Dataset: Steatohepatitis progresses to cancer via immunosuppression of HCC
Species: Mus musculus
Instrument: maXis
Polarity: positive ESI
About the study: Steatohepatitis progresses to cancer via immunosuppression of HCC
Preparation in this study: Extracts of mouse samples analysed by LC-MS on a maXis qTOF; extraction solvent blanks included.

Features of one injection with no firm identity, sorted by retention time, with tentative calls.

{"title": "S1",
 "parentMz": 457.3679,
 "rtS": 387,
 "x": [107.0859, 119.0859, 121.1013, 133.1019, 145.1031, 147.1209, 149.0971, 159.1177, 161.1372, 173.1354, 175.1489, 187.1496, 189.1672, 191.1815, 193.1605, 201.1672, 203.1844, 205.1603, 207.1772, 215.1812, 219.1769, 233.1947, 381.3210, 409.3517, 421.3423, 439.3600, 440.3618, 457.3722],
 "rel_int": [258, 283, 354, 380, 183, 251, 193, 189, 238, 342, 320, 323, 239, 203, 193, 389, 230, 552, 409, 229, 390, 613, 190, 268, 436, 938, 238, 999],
 "annotation": ["C8H11+", "C9H11+", "C9H13+", "C10H13+", "C11H13+", "", "C10H13O+", "C12H15+", "", "", "C13H19+", "C14H19+", "", "C14H23+", "C13H21O+", "", "", "C14H21O+", "C14H23O+", "C16H23+", "C15H23O+", "", "", "C29H45O+", "", "C30H47O2+", "", "C30H49O3+ precursor"]}
ID: Likely formula C30H48O3 ([M+H]+, ion C30H49O3+). Confidence 0.82.

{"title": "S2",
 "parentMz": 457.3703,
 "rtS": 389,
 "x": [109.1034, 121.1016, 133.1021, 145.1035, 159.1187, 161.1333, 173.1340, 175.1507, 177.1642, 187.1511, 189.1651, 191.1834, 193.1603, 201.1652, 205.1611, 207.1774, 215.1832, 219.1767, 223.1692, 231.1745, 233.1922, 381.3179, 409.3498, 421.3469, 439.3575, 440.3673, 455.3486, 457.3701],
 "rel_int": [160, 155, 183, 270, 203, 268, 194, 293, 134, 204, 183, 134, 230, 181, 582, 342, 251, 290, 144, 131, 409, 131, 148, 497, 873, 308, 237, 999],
 "annotation": ["", "C9H13+", "C10H13+", "", "C12H15+", "C12H17+", "C13H17+", "", "C13H21+", "", "C14H21+", "", "C13H21O+", "C15H21+", "C14H21O+", "", "", "C15H23O+", "C14H23O2+", "C16H23O+", "C16H25O+", "C27H41O+", "C29H45O+", "C30H45O+", "C30H47O2+", "", "", "C30H49O3+ precursor"]}
ID: Likely formula C30H48O3 ([M+H]+, ion C30H49O3+). Confidence 0.82.

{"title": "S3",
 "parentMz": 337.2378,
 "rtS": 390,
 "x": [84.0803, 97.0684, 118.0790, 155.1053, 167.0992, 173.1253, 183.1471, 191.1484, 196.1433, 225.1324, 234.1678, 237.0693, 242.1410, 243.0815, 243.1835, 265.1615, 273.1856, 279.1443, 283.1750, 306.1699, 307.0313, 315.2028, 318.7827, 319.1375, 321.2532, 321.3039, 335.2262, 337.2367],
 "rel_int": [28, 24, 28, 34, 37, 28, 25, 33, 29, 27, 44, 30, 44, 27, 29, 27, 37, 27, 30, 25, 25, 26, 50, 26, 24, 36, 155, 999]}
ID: Small ions: 84.0803 C5H10N+. Often a marker: 84.0803 (lysine or pipecolate immonium); isomers are possible.

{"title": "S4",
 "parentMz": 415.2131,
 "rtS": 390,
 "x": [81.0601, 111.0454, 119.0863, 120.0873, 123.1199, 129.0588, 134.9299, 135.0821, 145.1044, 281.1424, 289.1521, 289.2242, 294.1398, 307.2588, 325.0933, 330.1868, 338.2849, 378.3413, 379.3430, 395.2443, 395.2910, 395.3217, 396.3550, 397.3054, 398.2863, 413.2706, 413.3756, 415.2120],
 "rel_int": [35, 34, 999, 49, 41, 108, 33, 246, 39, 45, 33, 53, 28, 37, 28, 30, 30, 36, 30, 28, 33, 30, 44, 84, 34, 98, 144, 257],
 "annotation": ["", "", "C9H11+", "", "", "", "", "C9H11O+", "", "C15H21O5+", "", "", "", "", "", "", "", "", "", "", "", "", "", "", "", "", "", "C24H31O6+ precursor"]}
ID: Tentative composition C24H31O6+. Confidence 0.57.

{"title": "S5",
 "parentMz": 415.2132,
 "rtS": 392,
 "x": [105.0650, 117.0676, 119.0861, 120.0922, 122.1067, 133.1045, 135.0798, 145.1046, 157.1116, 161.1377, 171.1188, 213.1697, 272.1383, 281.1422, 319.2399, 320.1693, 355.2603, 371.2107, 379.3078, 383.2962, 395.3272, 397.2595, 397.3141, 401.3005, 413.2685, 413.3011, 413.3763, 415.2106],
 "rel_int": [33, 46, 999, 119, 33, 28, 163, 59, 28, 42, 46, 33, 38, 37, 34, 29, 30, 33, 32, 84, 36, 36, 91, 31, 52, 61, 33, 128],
 "annotation": ["", "", "C9H11+", "", "", "", "C9H11O+", "", "", "", "C13H15+", "", "", "", "", "", "", "", "", "", "", "", "", "", "", "", "", "C24H31O6+ precursor"]}
ID: Likely formula C24H30O6 ([M+H]+, ion C24H31O6+). Confidence 0.82.

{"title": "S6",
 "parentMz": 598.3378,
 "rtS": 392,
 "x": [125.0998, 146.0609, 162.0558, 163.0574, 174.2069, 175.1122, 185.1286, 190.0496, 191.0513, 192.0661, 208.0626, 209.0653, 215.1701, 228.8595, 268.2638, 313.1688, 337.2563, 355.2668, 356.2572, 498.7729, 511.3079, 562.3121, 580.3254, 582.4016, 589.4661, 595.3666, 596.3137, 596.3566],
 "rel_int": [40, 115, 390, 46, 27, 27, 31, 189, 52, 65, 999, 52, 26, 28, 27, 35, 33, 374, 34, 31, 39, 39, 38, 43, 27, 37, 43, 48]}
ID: Formula candidates: C27H53NO11P+, score 0.76. Top candidate: [M+H]+ of C27H52NO11P. Under C27H53NO11P+: peaks explained: 355.2668 C24H35O2+, 208.0626 C10H10NO4+, 192.0661 C10H10NO3+, 162.0558 C9H8NO2+, 146.0609 C9H8NO+.

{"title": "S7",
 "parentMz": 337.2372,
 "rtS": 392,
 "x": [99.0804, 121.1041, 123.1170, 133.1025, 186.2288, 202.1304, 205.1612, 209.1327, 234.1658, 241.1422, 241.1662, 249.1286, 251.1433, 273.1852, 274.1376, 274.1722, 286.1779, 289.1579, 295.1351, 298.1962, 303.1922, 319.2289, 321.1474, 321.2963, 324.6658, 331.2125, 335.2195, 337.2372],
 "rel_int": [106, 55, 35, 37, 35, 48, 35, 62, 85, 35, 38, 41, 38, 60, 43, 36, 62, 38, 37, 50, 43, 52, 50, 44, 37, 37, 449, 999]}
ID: Tentative composition C20H33O4+. Another ion of the same compound would help confirm this.

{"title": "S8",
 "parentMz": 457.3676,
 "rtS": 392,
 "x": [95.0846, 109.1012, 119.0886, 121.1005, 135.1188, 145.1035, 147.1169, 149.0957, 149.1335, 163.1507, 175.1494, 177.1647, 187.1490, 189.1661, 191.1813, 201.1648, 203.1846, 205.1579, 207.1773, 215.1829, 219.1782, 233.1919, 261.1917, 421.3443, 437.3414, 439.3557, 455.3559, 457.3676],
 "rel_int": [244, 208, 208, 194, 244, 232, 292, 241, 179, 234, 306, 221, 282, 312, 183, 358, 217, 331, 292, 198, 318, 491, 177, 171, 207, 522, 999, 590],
 "annotation": ["C7H11+", "C8H13+", "", "C9H13+", "C10H15+", "", "C11H15+", "C10H13O+", "C11H17+", "", "C13H19+", "C13H21+", "C14H19+", "C14H21+", "C14H23+", "C15H21+", "", "C14H21O+", "C14H23O+", "", "", "C16H25O+", "", "C30H45O+", "", "C30H47O2+", "", "C30H49O3+ precursor"]}
ID: Likely formula C30H48O3 ([M+H]+, ion C30H49O3+). Confidence 0.76.

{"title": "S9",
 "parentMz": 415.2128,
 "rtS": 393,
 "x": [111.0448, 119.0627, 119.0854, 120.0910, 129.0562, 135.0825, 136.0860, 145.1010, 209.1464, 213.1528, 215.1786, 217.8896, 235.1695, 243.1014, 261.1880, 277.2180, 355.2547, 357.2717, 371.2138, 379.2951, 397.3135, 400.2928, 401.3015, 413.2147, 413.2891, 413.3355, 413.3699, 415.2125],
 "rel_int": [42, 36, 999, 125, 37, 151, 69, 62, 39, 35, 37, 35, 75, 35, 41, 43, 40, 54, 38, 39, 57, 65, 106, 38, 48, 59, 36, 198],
 "annotation": ["C6H7O2+", "", "C9H11+", "", "", "C9H11O+", "", "C11H13+", "", "", "", "", "C15H23O2+", "", "C17H25O2+", "", "", "", "", "", "", "", "", "", "", "", "", "C24H31O6+ precursor"]}
ID: Likely formula C24H30O6 ([M+H]+, ion C24H31O6+). Confidence 0.82.

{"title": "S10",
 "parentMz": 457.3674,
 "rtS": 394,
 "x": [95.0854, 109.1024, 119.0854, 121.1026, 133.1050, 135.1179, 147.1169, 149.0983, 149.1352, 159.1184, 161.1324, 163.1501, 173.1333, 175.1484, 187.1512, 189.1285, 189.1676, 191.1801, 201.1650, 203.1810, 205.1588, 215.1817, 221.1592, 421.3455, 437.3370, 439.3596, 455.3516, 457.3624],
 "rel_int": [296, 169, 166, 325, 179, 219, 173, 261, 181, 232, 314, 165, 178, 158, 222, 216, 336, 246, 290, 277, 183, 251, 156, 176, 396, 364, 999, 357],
 "annotation": ["C7H11+", "C8H13+", "C9H11+", "C9H13+", "", "C10H15+", "C11H15+", "C10H13O+", "", "C12H15+", "C12H17+", "C12H19+", "C13H17+", "C13H19+", "", "C13H17O+", "", "C14H23+", "C15H21+", "C15H23+", "C14H21O+", "C16H23+", "", "C30H45O+", "", "C30H47O2+", "", ""]}
ID: Likely formula C30H48O3 ([M+H]+, ion C30H49O3+). Confidence 0.84.

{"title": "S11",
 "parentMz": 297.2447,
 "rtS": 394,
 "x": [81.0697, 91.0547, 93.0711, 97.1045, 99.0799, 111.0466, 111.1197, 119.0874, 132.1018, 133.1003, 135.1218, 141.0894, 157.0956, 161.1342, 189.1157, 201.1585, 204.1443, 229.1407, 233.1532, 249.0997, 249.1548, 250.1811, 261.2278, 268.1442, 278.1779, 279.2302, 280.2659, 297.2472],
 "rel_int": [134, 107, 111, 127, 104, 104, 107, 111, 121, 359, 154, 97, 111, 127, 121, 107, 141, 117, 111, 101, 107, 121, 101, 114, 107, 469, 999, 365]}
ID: Tentative composition C18H33O3+. Some main peaks are unassigned, so the spectrum may be mixed.

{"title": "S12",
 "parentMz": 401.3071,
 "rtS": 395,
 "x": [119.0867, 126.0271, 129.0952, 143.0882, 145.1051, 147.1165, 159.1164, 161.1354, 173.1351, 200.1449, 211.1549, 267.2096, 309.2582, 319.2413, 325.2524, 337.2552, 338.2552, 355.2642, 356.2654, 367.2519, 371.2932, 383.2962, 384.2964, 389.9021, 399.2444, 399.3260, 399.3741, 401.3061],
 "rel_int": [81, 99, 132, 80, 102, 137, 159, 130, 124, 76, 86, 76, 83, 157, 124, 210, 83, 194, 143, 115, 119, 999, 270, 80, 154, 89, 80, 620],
 "annotation": ["C9H11+", "", "", "", "", "C11H15+", "C12H15+", "", "", "", "", "C20H27+", "C23H33+", "C24H31+", "C23H33O+", "C24H33O+", "", "C24H35O2+", "", "", "C25H39O2+", "C26H39O2+", "", "", "", "", "", "C26H41O3+ precursor"]}
ID: Tentatively CCOC(=O)CCC(C)C1CCC2C3C(O)C(O)C4CC(O)CCC4(C)C3CCC12C or a related isomer (C26H44O5, [M+H-2H2O]+). Class: Steroids and steroid derivatives. Confidence 0.51.
Chance of each structure for C26H44O5 [M+H-2H2O]+: CCOC(=O)CCC(C)C1CCC2C3C(O)C(O)C4CC(O)CCC4(C)C3CCC12C, p=0.40 | none of these, p=0.60

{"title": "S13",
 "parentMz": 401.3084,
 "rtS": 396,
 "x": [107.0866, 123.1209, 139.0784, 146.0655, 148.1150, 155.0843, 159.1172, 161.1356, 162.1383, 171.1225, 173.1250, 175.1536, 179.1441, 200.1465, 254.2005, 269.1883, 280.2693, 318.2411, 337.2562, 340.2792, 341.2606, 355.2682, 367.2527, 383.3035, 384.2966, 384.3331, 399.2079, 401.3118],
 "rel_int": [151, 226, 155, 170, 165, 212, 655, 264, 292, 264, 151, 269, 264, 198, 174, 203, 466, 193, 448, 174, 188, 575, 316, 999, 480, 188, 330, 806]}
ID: Neutral losses: C2H6O to 355.2682. Small ions: 107.0866 C8H11+.

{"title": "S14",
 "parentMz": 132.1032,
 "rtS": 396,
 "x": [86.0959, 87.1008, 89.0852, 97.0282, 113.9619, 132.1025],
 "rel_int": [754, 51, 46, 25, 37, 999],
 "annotation": ["C5H12N+", "", "", "", "", "C6H14NO2+ precursor"]}
ID: Tentatively Leucine, CC(C)CC(N)C(=O)O or a related isomer (C6H13NO2, [M+H]+). Class: Carboxylic acids and derivatives. Confidence 0.61.
Chance of each structure for C6H13NO2 [M+H]+: Leucine, CC(C)CC(N)C(=O)O, p=0.61 | Isoleucine, CCC(C)C(N)C(=O)O, p=0.07 | none of these, p=0.32

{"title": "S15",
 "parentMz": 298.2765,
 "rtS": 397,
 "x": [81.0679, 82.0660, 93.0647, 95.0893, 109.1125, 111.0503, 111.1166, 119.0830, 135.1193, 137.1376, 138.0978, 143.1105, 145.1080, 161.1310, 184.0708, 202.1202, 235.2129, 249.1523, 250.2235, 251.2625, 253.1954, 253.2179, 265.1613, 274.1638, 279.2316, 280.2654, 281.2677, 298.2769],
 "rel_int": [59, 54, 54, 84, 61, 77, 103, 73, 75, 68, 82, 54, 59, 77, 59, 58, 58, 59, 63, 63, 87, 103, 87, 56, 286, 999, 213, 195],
 "annotation": ["", "C5H8N+", "", "", "", "", "C8H15+", "", "", "", "", "", "", "", "", "", "", "", "", "", "", "C16H29O2+", "", "", "", "C18H34NO+", "", "C18H36NO2+ precursor"]}
ID: Tentative composition C18H36NO2+. Confidence 0.83.
